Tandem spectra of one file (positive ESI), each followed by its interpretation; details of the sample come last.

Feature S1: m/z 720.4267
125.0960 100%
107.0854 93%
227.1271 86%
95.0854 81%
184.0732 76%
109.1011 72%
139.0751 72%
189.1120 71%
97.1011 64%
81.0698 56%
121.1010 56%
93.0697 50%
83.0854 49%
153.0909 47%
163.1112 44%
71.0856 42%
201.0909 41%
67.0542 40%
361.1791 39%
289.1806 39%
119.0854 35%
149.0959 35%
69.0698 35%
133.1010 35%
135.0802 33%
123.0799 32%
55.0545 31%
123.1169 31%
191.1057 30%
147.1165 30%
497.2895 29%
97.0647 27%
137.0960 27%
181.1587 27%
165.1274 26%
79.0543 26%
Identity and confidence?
Small ions: 165.1274 C11H17O+, 163.1112 C11H15O+, 153.0909 C9H13O2+, 149.0959 C10H13O+, 147.1165 C11H15+, 137.0960 C9H13O+, 135.0802 C9H11O+, 133.1010 C10H13+, 125.0960 C8H13O+, 123.1169 C9H15+, 123.0799 C8H11O+, 121.1010 C9H13+, 119.0854 C9H11+, 109.1011 C8H13+, 107.0854 C8H11+, 97.1011 C7H13+, 97.0647 C6H9O+, 95.0854 C7H11+, 93.0697 C7H9+, 83.0854 C6H11+, 81.0698 C6H9+, 79.0543 C6H7+, 71.0856 C5H11+, 69.0698 C5H9+, 67.0542 C5H7+, 55.0545 C4H7+. Formula candidates: C37H63NNaO11+, score 0.12. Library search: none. tR 6.7 min.

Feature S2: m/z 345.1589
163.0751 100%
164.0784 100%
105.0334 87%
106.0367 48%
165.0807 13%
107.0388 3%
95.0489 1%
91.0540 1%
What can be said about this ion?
Formula candidates: C14H25N4O4S+, score 0.50. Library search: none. tR 6.7 min.

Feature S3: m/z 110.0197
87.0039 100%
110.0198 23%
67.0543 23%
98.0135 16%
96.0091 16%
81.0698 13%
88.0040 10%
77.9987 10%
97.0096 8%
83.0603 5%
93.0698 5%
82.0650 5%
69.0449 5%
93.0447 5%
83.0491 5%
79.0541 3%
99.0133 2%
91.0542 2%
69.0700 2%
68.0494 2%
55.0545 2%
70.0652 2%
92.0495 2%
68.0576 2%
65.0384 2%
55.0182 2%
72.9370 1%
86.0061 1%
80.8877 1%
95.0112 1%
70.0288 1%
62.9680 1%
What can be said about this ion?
Formula: undetermined. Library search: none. tR 6.7 min.

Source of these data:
Source given for the study: built environment
Instrument: Q Exactive
Run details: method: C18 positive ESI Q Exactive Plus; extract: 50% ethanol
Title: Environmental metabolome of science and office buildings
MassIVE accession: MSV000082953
